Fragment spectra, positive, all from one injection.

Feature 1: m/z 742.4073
(102.066,51) [C3H8N3O+]
(113.059,8) [C6H9O2+]
(117.090,22) [C6H13O2+]
(124.080,49)
(133.085,100)
(134.088,9)
(144.076,21) [C5H10N3O2+]
(146.093,25)
(155.097,11)
(166.090,26)
(168.106,13)
(177.112,47)
(188.103,22) [C7H14N3O3+]
(210.116,11)
(221.139,11)
(235.794,7)
(254.141,9) [C14H16N5+]
(411.340,9)
ID: Ion C37H56N7O9+, likely [M+H]+ of C37H55N7O9; structure open. Class: Peptidomimetics. A better scan would help confirm this. Elutes at 469 s.

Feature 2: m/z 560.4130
(185.165,15) [C10H21N2O+]
(196.133,9) [C11H18NO2+]
(213.160,26) [C11H21N2O2+]
(326.244,100)
(327.247,19)
(439.328,24)
(440.331,6)
ID: [M+H]+ of C31H53N5O4; a weak lead is CNC(C(=O)NC(C(=O)N(C)C(C(=O)N(C)C(C(=O)NCCc1ccccc1)C(C)C)C(C)C)C(C)C)C(C)C or something close to it. Class: Carboxylic acids and derivatives. Elutes at 440 s.
Ranked candidates for C31H53N5O4 [M+H]+: 0.55 CNC(C(=O)NC(C(=O)N(C)C(C(=O)N(C)C(C(=O)NCCc1ccccc1)C(C)C)C(C)C)C(C)C)C(C)C; 0.04 CC(C)C(N)C(=O)N(C)C(C(=O)N(C)C(C(=O)N(C)C(C(=O)NCCc1ccccc1)C(C)C)C(C)C)C(C)C (in silico); 0.41 something else

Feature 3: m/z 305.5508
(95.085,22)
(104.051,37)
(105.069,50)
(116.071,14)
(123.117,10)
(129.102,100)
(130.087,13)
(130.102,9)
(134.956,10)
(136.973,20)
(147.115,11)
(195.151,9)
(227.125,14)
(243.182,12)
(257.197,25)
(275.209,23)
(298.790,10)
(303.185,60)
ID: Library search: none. Formula: undetermined. Elutes at 412 s.

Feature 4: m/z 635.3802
(102.066,16)
(124.080,22)
(133.085,35) [C6H13O3+]
(144.076,8)
(146.094,14)
(155.099,9)
(159.092,100)
(160.095,14)
(166.090,12)
(177.112,24) [C8H17O4+]
(221.138,12) [C10H21O5+]
(300.170,18)
(302.149,13)
(315.170,30) [C23H23O+]
(333.181,27) [C23H25O2+]
(491.265,11) [C20H43O13+ (C8H16O2 lost)]
(519.260,58) [C21H43O14+ (C7H16O lost)]
(520.263,21)
ID: The ion is C28H59O15+. A better scan would help confirm this. Elutes at 460 s.

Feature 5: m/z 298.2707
(95.085,100) [C7H11+]
(97.100,43) [C7H13+]
(107.084,23) [C8H11+ (C10H25NO2 lost)]
(109.100,75) [C8H13+ (C10H23NO2 lost)]
(121.100,47) [C9H13+ (C9H23NO2 lost)]
(123.116,41) [C9H15+ (C9H21NO2 lost)]
(129.102,77)
(133.098,26)
(135.116,40) [C10H15+ (C8H21NO2 lost)]
(137.131,17) [C10H17+ (C8H19NO2 lost)]
(149.132,21) [C11H17+ (C7H19NO2 lost)]
(163.148,23) [C12H19+ (C6H17NO2 lost)]
(243.183,29)
(271.751,27)
(280.756,21)
(289.270,48)
(289.766,17)
(298.273,52) [C18H36NO2+ (precursor)]
ID: Best ion formula, uncertain: C18H36NO2+. A better scan would help confirm this. Elutes at 466 s.

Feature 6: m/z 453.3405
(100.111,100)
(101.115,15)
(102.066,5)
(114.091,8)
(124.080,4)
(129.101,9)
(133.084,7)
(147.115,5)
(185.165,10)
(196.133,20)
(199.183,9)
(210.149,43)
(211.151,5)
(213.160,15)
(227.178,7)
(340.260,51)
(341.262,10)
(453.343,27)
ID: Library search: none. Candidate ion formulas, none certain: C24H45N4O4+, score 0.08. Fragments with one fitting formula: 100.111 C6H14N+. Elutes at 457 s.

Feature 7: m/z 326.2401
(95.085,7) [C7H11+]
(100.075,32) [C5H10NO+]
(101.106,7) [C5H13N2+]
(114.090,38) [C6H12NO+]
(120.080,7) [C8H10N+]
(128.070,8) [C6H10NO2+ (C11H22N2O lost)]
(129.102,20) [C6H13N2O+ (C11H19NO2 lost)]
(151.086,9) [C8H11N2O+ (C9H21NO2 lost)]
(152.945,10)
(182.119,7)
(185.165,100) [C10H21N2O+ (C7H11NO2 lost)]
(186.167,12)
(196.134,7)
(213.160,27)
(214.164,9)
(252.158,23) [C14H22NO3+ (C3H10N2 lost)]
(257.199,7)
(326.244,8) [C17H32N3O3+ (precursor)]
ID: Best ion formula, uncertain: C17H32N3O3+. May be an in-source fragment. Elutes at 436 s.

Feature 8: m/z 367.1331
(105.032,9) [C7H5O+]
(179.085,1) [C14H11+ (C2H13NaO8 lost)]
(195.063,23)
(196.066,2)
(281.100,34)
(282.103,4)
(367.136,100) [C16H24NaO8+ (precursor)]
ID: Best ion formula, uncertain: C16H24NaO8+. Elutes at 450 s.

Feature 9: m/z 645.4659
(102.066,77) [C3H8N3O+]
(117.090,7) [C6H13O2+]
(124.080,58)
(131.070,7) [C6H11O3+]
(133.085,100)
(144.076,22) [C5H10N3O2+]
(146.093,27)
(155.099,20)
(166.090,15)
(168.106,9)
(177.112,33)
(188.103,7) [C7H14N3O3+]
(190.120,9)
(199.125,8)
(210.116,8) [C5H16N5O4+]
(221.138,10)
(298.212,44)
(411.297,18)
ID: Ion C35H61N6O5+, likely [M+H]+ of C35H60N6O5; structure open. Elutes at 458 s.
Ranked candidates for C35H60N6O5 [M+H]+: 0.14 CNC(C)C(=O)NC(C(=O)N(C)C(C(=O)N(C)C(C(=O)N(C)C(C(=O)NCCc1ccccc1)C(C)C)C(C)C)C(C)C)C(C)C (in silico); 0.86 something else

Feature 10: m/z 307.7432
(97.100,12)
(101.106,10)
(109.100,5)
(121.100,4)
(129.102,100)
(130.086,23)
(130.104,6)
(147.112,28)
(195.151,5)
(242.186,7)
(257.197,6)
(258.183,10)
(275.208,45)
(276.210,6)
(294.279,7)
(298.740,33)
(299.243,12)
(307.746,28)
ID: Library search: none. Formula: undetermined. Fragments with one fitting formula: 101.106 C5H13N2+, 97.100 C7H13+. Elutes at 461 s.

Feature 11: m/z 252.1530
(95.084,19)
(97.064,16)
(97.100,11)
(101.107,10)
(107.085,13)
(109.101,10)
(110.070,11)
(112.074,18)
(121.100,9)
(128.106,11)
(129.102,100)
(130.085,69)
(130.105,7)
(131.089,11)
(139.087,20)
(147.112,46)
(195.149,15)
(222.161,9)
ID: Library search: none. Candidate ion formulas, none certain: C9H22N3O5+, score 0.10. Fragments with one fitting formula: 101.107 C5H13N2+, 97.100 C7H13+. Elutes at 435 s.

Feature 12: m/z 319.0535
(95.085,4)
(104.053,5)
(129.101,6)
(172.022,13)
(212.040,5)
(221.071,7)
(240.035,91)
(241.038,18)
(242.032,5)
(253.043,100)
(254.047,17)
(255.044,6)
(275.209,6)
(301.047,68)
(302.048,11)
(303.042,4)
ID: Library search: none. Candidate ion formulas, none certain: C9H16N2NaO7S+, score 0.41; C15H15N2O2S2+, score 0.25. Elutes at 463 s.

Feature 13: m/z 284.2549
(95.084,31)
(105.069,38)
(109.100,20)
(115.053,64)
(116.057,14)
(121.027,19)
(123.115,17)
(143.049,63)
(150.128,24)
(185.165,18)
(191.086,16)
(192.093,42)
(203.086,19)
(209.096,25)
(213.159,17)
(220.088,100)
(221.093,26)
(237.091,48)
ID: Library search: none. Formula: undetermined. Elutes at 441 s.

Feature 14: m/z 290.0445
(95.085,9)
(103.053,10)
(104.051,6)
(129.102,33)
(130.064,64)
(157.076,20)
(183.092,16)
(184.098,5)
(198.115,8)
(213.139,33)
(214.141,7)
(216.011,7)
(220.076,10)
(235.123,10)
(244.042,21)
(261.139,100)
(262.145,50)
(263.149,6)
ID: Best ion formula, uncertain: C14H12NO4S+. A better scan would help confirm this. Some main peaks are unassigned, so the spectrum may be mixed. Elutes at 415 s.

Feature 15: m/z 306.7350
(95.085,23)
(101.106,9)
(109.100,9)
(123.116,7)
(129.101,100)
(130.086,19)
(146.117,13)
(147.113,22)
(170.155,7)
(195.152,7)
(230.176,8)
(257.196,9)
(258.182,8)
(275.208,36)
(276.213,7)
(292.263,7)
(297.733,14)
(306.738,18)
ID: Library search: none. Formula: undetermined. Fragments with one fitting formula: 101.106 C5H13N2+. Elutes at 435 s.

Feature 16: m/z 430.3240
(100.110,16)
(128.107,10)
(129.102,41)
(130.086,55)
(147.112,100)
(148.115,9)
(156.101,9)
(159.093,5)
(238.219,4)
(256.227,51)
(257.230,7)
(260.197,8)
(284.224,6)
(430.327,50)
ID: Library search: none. Candidate ion formulas, none certain: C22H44N3O5+, score 0.56. If right, neutral C22H43N3O5, [M+H]+. Assuming C22H44N3O5+: peaks explained: 260.197 C12H26N3O3+, 256.227 C15H30NO2+, 159.093 C10H11N2+, 156.101 C8H14NO2+, 147.112 C6H15N2O2+, 130.086 C6H12NO2+, 129.102 C6H13N2O+, 128.107 C7H14NO+, 100.110 C6H14N+. Elutes at 414 s.

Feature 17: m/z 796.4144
(130.065,2) [C9H8N+]
(133.086,3)
(159.092,2) [C10H11N2+]
(413.182,8)
(414.185,2)
(431.193,3)
(512.249,5)
(513.253,2)
(530.260,3)
(570.253,4)
(637.332,2)
(639.311,2)
(665.326,2)
(683.336,11)
(684.339,4)
(752.393,2)
(768.358,2)
(796.417,100) [C38H59N7NaO10+ (precursor)]
ID: Best ion formula, uncertain: C38H59N7NaO10+. Another ion of the same compound would help confirm this. Elutes at 447 s.

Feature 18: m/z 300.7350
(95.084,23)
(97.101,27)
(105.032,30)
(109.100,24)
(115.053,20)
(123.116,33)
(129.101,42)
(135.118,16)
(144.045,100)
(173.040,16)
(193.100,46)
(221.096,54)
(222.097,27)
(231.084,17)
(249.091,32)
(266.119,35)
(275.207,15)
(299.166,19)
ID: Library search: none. Formula: undetermined. Fragments with one fitting formula: 97.101 C7H13+. Elutes at 454 s.

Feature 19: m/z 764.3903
(102.066,51) [C3H8N3O+]
(117.090,16) [C6H13O2+]
(124.080,58)
(133.085,100)
(144.076,30)
(146.094,28)
(155.099,17)
(166.090,25)
(168.107,12)
(177.112,47)
(188.103,17)
(199.125,11)
(210.117,11) [C5H16N5O4+]
(221.139,10)
(232.129,11)
(326.244,14)
(411.339,13)
(764.394,11) [C37H55N7NaO9+ (precursor)]
ID: Ion C37H55N7NaO9+, likely [M+Na]+ of C37H55N7O9; structure open. A better scan would help confirm this. Elutes at 470 s.

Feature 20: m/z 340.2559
(100.074,8) [C5H10NO+]
(100.111,100) [C6H14N+]
(101.113,8)
(114.092,9) [C6H12NO+]
(129.101,7) [C6H13N2O+]
(130.064,4) [C9H8N+]
(155.071,10) [C8H11O3+ (C10H23N3 lost)]
(185.165,15) [C10H21N2O+ (C8H13NO2 lost)]
(199.180,13) [C11H23N2O+ (C7H11NO2 lost)]
ID: Best ion formula, uncertain: C18H34N3O3+. May be an in-source fragment. Elutes at 455 s.

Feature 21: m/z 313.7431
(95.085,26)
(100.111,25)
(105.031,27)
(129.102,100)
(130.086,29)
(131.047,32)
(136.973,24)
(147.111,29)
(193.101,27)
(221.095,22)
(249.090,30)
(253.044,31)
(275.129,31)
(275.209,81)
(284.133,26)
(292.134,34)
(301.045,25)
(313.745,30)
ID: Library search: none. Formula: undetermined. Fragments with one fitting formula: 100.111 C6H14N+. Elutes at 469 s.

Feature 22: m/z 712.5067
(102.067,19) [C3H8N3O+]
(117.090,6) [C6H13O2+]
(124.080,15)
(133.085,31)
(144.076,11) [C5H10N3O2+]
(146.094,8)
(166.090,8)
(168.107,5)
(177.113,13)
(185.165,8) [C10H21N2O+]
(196.133,15) [C11H18NO2+]
(213.160,16) [C11H21N2O2+]
(221.138,5)
(326.244,100)
(327.247,20)
(439.328,47)
(440.331,10)
(552.412,14)
ID: Best ion formula, uncertain: C39H66N7O5+. Elutes at 467 s.

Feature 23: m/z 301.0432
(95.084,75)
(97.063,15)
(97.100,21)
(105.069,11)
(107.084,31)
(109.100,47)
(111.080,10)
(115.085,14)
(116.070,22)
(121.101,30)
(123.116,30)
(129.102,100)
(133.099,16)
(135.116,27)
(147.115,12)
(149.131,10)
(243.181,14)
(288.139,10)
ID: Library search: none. Formula: undetermined. Fragments with one fitting formula: 116.070 C5H10NO2+, 115.085 C5H11N2O+, 97.100 C7H13+. Elutes at 464 s.

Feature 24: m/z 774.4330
(102.067,51)
(124.080,50)
(130.065,15) [C9H8N+]
(133.085,100)
(144.077,42) [C5H10N3O2+]
(146.093,25)
(155.099,16)
(159.092,24) [C10H11N2+]
(166.090,33)
(177.112,41)
(188.103,23)
(210.116,13) [C5H16N5O4+]
(296.124,16)
(367.135,14)
(413.182,64)
(431.194,17)
(512.252,33)
(530.261,13) [C26H36N5O7+]
ID: Ion C38H60N7O10+, likely [M+H]+ of C38H59N7O10; structure open. A better scan would help confirm this. Elutes at 453 s.

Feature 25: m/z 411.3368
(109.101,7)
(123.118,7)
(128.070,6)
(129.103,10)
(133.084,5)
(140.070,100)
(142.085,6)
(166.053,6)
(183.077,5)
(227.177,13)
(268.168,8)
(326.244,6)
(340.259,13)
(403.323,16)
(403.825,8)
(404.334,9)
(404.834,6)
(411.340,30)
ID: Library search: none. Formula: undetermined. Fragments with one fitting formula: 129.103 C6H13N2O+, 123.118 C9H15+, 109.101 C8H13+. Elutes at 473 s.

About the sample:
Species: Photorhabdus or Xenorhabdus
Acquired on: impact
Preparation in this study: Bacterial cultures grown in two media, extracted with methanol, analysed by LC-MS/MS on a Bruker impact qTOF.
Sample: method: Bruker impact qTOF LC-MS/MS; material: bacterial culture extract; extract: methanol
Project: PhotoXeno Thai screen
